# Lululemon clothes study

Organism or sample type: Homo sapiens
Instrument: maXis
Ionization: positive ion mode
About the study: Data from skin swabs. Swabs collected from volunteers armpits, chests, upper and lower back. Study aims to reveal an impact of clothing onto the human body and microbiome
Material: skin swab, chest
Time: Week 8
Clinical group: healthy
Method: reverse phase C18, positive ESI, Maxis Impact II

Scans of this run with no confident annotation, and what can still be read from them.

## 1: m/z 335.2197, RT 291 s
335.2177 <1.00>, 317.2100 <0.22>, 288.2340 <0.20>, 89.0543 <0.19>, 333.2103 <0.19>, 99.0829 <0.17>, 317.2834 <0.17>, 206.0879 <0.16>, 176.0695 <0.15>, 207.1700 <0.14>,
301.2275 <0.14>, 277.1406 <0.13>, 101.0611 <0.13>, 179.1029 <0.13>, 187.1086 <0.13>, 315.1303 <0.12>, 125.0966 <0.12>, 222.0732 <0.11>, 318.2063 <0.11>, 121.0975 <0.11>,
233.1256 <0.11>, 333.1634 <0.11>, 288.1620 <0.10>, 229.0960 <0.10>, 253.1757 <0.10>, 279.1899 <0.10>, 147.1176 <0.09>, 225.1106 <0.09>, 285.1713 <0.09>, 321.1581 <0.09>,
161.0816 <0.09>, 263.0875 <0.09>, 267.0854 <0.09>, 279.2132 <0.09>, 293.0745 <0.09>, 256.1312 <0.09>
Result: Ion formula probably C20H31O4+. This scan alone may not settle the call. Much of the strong signal is not assigned to this ion.

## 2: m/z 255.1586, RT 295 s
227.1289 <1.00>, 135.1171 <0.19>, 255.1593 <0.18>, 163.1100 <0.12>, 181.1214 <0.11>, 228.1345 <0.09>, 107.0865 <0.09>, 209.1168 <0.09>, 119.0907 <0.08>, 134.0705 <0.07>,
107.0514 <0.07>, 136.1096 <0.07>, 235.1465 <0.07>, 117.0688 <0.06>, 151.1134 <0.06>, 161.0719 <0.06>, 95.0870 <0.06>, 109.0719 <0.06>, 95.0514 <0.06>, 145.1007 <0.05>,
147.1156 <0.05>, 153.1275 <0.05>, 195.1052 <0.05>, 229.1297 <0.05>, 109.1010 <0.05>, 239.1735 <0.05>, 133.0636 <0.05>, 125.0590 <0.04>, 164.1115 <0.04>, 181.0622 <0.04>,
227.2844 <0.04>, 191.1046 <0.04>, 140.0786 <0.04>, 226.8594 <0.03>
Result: C14H23O4+; most likely C14H22O4 as [M+H]+. No structure assigned. This scan alone may not settle the call.
Annotated peaks: m/z 95.0870 C7H11+ (C7H12O4 lost); m/z 107.0865 C8H11+ (C6H12O4 lost); m/z 109.1010 C8H13+ (C6H10O4 lost); m/z 117.0688 C9H9+ (C5H14O4 lost); m/z 125.0590 C7H9O2+ (C7H14O2 lost); m/z 133.0636 C9H9O+ (C5H14O3 lost); m/z 135.1171 C10H15+ (C4H8O4 lost); m/z 145.1007 C11H13+ (C3H10O4 lost); m/z 147.1156 C11H15+ (C3H8O4 lost); m/z 151.1134 C10H15O+ (C4H8O3 lost); m/z 153.1275 C10H17O+ (C4H6O3 lost); m/z 163.1100 C11H15O+ (C3H8O3 lost); m/z 181.1214 C11H17O2+ (C3H6O2 lost); m/z 209.1168 C12H17O3+ (C2H6O lost); m/z 227.1289 C12H19O4+ (C2H4 lost); m/z 255.1593 C14H23O4+ (precursor)

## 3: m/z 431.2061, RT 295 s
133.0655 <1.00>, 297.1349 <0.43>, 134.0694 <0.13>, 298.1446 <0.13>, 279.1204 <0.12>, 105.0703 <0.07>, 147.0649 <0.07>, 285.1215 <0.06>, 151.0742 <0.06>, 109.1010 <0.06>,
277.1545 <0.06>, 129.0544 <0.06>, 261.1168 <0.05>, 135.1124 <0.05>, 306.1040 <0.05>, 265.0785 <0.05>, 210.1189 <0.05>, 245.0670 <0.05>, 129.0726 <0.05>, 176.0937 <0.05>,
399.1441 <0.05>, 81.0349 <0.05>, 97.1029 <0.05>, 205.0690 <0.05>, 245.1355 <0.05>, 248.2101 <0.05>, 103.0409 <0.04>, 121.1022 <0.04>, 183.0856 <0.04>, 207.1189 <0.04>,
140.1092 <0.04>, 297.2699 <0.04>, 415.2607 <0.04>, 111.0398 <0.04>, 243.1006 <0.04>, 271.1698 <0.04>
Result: C24H31O7+; most likely C24H30O7 as [M+H]+. No structure assigned. This scan alone may not settle the call.
Annotated peaks: m/z 81.0349 C5H5O+; m/z 97.1029 C7H13+; m/z 103.0409 C4H7O3+; m/z 105.0703 C8H9+; m/z 109.1010 C8H13+; m/z 121.1022 C9H13+; m/z 129.0544 C6H9O3+; m/z 133.0655 C9H9O+; m/z 147.0649 C6H11O4+; m/z 151.0742 C9H11O2+; m/z 183.0856 C6H15O6+; m/z 205.0690 C8H13O6+; m/z 207.1189 C16H15+; m/z 243.1006 C15H15O3+ (C9H16O4 lost); m/z 245.0670 C10H13O7+ (C14H18 lost); m/z 271.1698 C18H23O2+ (C6H8O5 lost); m/z 279.1204 C15H19O5+ (C9H12O2 lost); m/z 297.1349 C15H21O6+ (C9H10O lost)

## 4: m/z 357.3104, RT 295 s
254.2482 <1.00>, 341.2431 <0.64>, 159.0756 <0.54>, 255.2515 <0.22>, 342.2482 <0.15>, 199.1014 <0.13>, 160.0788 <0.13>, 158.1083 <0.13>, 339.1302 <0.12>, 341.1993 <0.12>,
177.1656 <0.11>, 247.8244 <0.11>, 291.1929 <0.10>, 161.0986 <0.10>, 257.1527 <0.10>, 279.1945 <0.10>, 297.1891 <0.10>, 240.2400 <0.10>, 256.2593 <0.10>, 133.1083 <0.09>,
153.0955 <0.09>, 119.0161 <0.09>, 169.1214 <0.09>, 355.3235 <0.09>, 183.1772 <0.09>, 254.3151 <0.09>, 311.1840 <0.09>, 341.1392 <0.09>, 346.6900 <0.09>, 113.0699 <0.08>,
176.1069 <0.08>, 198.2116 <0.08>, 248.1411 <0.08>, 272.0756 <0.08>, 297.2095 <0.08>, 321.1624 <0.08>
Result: Ion formula probably C20H41N2O3+. This scan alone may not settle the call. Much of the strong signal is not assigned to this ion.

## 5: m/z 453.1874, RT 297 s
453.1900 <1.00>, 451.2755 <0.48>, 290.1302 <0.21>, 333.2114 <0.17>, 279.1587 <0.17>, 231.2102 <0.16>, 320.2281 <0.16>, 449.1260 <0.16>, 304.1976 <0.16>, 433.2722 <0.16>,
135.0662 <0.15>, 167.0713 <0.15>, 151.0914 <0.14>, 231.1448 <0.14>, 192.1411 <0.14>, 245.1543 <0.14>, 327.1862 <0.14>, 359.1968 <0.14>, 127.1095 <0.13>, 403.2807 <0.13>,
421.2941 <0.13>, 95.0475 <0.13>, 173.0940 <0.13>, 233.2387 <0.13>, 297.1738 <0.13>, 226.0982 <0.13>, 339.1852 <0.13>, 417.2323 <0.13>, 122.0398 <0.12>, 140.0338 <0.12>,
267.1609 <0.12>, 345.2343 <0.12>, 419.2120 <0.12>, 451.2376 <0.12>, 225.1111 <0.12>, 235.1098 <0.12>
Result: The ion is C24H30NaO7+. This ion alone may not settle the call. Much of the strong signal is not assigned to this ion.

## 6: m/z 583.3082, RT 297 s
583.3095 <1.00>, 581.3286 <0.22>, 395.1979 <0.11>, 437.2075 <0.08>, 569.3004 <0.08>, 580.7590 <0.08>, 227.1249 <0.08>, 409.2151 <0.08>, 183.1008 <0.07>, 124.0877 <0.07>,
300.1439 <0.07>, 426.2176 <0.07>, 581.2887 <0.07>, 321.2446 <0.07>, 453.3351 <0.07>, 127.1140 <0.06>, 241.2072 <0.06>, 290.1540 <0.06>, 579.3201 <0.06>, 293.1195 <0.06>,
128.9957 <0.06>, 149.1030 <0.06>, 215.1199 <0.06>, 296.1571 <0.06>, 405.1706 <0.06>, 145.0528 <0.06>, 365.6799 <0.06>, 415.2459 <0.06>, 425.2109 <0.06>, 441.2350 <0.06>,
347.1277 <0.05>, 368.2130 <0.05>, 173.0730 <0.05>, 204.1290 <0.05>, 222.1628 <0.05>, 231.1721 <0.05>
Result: The ion is C28H48NaO11+. This ion alone may not settle the call.
Annotated peaks: m/z 227.1249 C10H20NaO4+; m/z 321.2446 C20H33O3+; m/z 347.1277 C13H24NaO9+; m/z 405.1706 C16H30NaO10+ (C12H18O lost); m/z 409.2151 C20H34NaO7+ (C8H14O4 lost); m/z 425.2109 C20H34NaO8+ (C8H14O3 lost); m/z 441.2350 C19H37O11+ (C9H11Na lost); m/z 569.3004 C27H46NaO11+ (CH2 lost); m/z 583.3095 C28H48NaO11+ (precursor)

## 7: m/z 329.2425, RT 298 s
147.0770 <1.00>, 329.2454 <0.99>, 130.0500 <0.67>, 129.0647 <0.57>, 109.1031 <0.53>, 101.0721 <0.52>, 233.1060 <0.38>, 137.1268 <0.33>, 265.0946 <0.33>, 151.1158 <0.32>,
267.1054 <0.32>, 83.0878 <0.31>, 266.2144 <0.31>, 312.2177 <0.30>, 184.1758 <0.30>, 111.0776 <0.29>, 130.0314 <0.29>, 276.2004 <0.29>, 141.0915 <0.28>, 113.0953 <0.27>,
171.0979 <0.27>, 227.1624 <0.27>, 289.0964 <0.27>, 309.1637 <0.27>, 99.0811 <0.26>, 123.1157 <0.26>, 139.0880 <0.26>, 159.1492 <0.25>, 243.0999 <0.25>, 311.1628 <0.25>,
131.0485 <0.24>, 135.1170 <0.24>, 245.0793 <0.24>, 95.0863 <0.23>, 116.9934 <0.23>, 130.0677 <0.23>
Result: Ion formula probably C17H33N2O4+.
Annotated peaks: m/z 95.0863 C7H11+; m/z 99.0811 C6H11O+; m/z 101.0721 C4H9N2O+; m/z 109.1031 C8H13+; m/z 113.0953 C7H13O+; m/z 116.9934 C2HN2O4+; m/z 123.1157 C9H15+; m/z 129.0647 C5H9N2O2+; m/z 130.0500 C5H8NO3+ (C12H25NO lost); m/z 131.0485 C9H7O+ (C8H26N2O3 lost); m/z 135.1170 C10H15+ (C7H18N2O4 lost); m/z 139.0880 C7H11N2O+ (C10H22O3 lost); m/z 141.0915 C8H13O2+ (C9H20N2O2 lost); m/z 147.0770 C5H11N2O3+ (C12H22O lost); m/z 159.1492 C8H19N2O+ (C9H14O3 lost); m/z 227.1624 C13H23O3+ (C4H10N2O lost); m/z 266.2144 C16H28NO2+ (CH5NO2 lost); m/z 312.2177 C17H30NO4+ (NH3 lost); m/z 329.2454 C17H33N2O4+ (precursor)
Chance of each structure for C17H32N2O4 [M+H]+: 5-amino-2-(dodecanoylamino)-5-oxopentanoic acid, CCCCCCCCCCCC(=O)NC(CCC(N)=O)C(=O)O 0.19; 5-amino-4-(dodecanoylamino)-5-oxopentanoic acid, CCCCCCCCCCCC(=O)NC(CCC(=O)O)C(N)=O 0.07; other 0.74

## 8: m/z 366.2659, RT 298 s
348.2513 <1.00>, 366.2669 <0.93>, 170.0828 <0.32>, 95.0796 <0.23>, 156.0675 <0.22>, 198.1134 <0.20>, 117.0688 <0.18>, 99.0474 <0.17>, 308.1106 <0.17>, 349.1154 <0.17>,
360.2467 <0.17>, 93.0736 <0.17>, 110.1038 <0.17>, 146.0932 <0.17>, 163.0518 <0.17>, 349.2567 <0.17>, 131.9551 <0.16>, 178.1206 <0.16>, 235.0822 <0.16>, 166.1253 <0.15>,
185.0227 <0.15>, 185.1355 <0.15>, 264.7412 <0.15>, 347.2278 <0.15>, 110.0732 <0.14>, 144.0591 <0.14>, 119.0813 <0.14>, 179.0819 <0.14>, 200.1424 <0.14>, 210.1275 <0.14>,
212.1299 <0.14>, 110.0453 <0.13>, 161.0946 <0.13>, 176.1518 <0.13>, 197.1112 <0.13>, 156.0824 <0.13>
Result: Ion formula probably C21H36NO4+. This scan alone may not settle the call.

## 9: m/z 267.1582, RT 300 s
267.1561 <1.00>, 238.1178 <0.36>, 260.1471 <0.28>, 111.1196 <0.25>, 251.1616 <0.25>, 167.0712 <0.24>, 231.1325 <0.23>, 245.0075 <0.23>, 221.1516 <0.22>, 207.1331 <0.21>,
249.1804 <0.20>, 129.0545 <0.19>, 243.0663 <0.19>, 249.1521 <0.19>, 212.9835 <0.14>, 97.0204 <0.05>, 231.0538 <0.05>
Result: Ion formula probably C15H23O4+.

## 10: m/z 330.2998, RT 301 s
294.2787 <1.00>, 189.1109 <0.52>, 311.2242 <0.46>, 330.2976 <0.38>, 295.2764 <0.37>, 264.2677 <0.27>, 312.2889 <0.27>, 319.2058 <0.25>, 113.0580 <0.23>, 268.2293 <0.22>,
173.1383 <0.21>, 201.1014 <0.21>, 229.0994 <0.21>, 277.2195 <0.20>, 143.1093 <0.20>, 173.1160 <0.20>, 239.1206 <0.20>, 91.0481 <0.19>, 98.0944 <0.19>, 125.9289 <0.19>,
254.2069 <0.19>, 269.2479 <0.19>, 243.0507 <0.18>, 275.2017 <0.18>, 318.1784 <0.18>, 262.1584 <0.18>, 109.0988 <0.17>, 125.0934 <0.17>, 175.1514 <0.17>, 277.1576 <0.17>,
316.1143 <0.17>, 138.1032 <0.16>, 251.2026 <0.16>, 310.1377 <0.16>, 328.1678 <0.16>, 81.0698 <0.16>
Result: Ion formula probably C19H40NO3+. Much of the strong signal is not assigned to this ion.

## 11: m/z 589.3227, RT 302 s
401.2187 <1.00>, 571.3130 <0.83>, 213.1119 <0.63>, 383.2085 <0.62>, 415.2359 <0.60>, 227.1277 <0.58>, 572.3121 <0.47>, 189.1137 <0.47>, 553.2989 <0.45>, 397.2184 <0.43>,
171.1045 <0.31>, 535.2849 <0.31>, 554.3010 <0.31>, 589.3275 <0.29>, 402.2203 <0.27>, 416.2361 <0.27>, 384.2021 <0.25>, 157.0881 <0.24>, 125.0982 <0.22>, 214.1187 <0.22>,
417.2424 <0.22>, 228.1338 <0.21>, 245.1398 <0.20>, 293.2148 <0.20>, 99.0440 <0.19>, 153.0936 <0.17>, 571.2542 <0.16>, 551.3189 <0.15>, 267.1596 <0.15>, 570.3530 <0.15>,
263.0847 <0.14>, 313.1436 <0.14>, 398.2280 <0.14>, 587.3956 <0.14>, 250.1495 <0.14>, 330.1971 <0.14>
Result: Ion formula probably C29H49O12+.
Annotated peaks: m/z 99.0440 C5H7O2+; m/z 189.1137 C9H17O4+; m/z 213.1119 C11H17O4+; m/z 227.1277 C12H19O4+; m/z 245.1398 C12H21O5+; m/z 263.0847 C21H11+; m/z 267.1596 C15H23O4+; m/z 293.2148 C18H29O3+; m/z 313.1436 C19H21O4+; m/z 383.2085 C20H31O7+; m/z 397.2184 C21H33O7+ (C8H16O5 lost); m/z 401.2187 C20H33O8+ (C9H16O4 lost); m/z 415.2359 C21H35O8+ (C8H14O4 lost); m/z 535.2849 C29H43O9+ (3 H2O lost); m/z 553.2989 C29H45O10+ (2 H2O lost); m/z 571.3130 C29H47O11+ (H2O lost); m/z 589.3275 C29H49O12+ (precursor)

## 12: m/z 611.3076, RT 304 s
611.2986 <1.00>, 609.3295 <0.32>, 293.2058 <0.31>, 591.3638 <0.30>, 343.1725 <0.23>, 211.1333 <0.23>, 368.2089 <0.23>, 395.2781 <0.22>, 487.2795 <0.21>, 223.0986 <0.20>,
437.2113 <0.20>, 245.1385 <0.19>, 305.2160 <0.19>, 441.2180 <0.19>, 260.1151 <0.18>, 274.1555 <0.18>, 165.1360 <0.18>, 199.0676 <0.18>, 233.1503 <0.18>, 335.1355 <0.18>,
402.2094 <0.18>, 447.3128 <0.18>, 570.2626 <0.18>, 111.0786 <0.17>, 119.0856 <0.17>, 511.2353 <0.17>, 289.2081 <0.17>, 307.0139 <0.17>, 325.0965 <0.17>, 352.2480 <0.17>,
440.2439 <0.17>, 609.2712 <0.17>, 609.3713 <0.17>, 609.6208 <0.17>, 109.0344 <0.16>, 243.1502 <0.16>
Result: Ion formula probably C29H48NaO12+. Likely class: Glycerolipids. This ion alone may not settle the call.
Annotated peaks: m/z 111.0786 C5H12NaO+; m/z 119.0856 C9H11+; m/z 211.1333 C12H19O3+; m/z 223.0986 C12H15O4+; m/z 233.1503 C13H22NaO2+; m/z 293.2058 C16H30NaO3+; m/z 335.1355 C14H23O9+; m/z 437.2113 C21H34NaO8+ (C8H14O4 lost); m/z 487.2795 C21H43O12+ (C8H5Na lost); m/z 611.2986 C29H48NaO12+ (precursor)

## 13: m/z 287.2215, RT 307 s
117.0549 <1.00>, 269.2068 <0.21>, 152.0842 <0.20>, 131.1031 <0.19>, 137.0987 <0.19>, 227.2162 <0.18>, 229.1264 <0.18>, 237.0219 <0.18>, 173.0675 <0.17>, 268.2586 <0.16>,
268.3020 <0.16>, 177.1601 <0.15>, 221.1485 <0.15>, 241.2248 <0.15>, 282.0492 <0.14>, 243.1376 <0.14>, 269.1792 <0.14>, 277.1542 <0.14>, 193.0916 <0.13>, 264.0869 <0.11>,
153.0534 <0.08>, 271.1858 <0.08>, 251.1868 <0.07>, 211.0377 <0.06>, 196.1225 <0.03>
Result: Ion formula probably C16H31O4+. Much of the strong signal is not assigned to this ion.

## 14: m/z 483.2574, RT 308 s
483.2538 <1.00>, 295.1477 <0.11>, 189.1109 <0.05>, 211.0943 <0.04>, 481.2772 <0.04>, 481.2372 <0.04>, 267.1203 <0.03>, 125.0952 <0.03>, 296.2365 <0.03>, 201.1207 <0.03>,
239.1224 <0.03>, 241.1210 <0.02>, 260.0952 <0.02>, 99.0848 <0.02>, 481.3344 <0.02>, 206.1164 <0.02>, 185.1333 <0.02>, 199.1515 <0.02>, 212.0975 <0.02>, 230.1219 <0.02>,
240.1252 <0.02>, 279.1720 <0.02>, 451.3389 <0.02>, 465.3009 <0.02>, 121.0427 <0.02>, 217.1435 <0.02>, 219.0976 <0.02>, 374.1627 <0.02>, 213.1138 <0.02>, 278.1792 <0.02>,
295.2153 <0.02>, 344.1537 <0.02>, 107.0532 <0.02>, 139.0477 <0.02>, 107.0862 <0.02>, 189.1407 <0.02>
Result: The ion is C23H40NaO9+. This ion alone may not settle the call.

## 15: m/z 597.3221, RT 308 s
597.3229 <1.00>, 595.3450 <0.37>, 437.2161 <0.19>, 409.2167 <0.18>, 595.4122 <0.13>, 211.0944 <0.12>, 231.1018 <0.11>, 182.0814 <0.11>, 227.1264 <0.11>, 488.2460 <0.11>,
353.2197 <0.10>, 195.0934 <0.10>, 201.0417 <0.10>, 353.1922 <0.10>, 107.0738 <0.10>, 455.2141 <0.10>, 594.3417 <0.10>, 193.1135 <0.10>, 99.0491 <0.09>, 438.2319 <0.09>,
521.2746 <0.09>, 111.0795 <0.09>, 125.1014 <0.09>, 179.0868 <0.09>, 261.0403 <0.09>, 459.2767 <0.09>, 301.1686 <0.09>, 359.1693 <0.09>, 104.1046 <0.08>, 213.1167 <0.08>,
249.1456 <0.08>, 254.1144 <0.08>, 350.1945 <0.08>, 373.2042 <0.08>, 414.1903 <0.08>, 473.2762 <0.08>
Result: The ion is C29H50NaO11+. This ion alone may not settle the call.
Annotated peaks: m/z 179.0868 C14H11+; m/z 201.0417 C8H9O6+; m/z 249.1456 C13H22NaO3+; m/z 261.0403 C13H9O6+; m/z 353.2197 C16H33O8+; m/z 373.2042 C15H33O10+; m/z 409.2167 C20H34NaO7+ (C9H16O4 lost); m/z 437.2161 C21H34NaO8+ (C8H16O3 lost); m/z 597.3229 C29H50NaO11+ (precursor)
